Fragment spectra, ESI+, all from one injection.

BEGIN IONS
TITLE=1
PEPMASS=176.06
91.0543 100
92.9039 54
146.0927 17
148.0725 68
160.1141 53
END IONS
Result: Reads as inorganic or metal-containing ion. A better scan would help confirm this. tR 14.7 min.

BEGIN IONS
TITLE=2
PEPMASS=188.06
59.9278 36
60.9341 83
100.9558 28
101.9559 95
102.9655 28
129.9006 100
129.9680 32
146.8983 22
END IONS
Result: Reads as inorganic or metal-containing ion. tR 14.7 min.

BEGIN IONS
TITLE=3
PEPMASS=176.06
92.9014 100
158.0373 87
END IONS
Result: Reads as inorganic or metal-containing ion. A better scan would help confirm this. tR 14.8 min.

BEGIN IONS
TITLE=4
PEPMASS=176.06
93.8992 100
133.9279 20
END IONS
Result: Reads as inorganic or metal-containing ion. A better scan would help confirm this. tR 14.9 min.

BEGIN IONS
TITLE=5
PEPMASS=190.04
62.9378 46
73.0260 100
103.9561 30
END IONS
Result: Reads as inorganic or metal-containing ion. A better scan would help confirm this. tR 14.9 min.

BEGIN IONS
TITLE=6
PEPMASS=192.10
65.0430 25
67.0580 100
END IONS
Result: Reads as inorganic or metal-containing ion. A better scan would help confirm this. tR 14.9 min.

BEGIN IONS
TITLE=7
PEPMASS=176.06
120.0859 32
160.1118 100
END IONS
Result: Reads as inorganic or metal-containing ion. A better scan would help confirm this. tR 14.9 min.

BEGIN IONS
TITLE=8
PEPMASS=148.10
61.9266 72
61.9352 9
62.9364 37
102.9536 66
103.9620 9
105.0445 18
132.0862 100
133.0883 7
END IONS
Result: Reads as inorganic or metal-containing ion. A better scan would help confirm this. tR 14.9 min.

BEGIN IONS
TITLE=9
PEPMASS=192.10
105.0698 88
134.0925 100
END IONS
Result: Reads as inorganic or metal-containing ion. A better scan would help confirm this. tR 15.0 min.

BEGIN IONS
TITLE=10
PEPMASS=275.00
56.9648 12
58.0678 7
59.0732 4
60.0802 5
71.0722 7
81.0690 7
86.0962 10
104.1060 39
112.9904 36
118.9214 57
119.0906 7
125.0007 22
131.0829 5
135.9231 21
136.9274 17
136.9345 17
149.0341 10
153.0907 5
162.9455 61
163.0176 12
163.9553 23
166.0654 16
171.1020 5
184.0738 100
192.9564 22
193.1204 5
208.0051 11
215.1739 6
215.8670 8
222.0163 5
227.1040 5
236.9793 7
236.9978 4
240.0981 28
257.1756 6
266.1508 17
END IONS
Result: Unassigned. tR 15.0 min.

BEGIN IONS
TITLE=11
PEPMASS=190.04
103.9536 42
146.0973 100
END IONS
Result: Reads as inorganic or metal-containing ion. A better scan would help confirm this. tR 15.0 min.

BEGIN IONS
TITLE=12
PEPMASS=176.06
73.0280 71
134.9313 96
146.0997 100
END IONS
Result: Reads as inorganic or metal-containing ion. A better scan would help confirm this. tR 15.0 min.

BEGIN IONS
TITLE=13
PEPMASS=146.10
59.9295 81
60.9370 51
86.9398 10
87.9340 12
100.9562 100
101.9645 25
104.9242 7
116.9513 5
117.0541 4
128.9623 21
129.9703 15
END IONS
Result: Reads as inorganic or metal-containing ion. tR 15.0 min.

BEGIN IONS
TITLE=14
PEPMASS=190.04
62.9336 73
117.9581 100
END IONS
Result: Reads as inorganic or metal-containing ion. A better scan would help confirm this. tR 15.1 min.

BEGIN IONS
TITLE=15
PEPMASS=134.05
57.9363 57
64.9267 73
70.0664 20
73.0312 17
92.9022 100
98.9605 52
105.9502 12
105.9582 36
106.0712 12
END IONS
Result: Reads as inorganic or metal-containing ion. tR 15.1 min.

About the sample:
Organism or sample type: Mus musculus
MS platform: ABI Sciex 5600 TripleTOF
Genotype: Ahr heterozygous (Ahr+/-)
Material: serum
Treatment: none (chow diet)
Run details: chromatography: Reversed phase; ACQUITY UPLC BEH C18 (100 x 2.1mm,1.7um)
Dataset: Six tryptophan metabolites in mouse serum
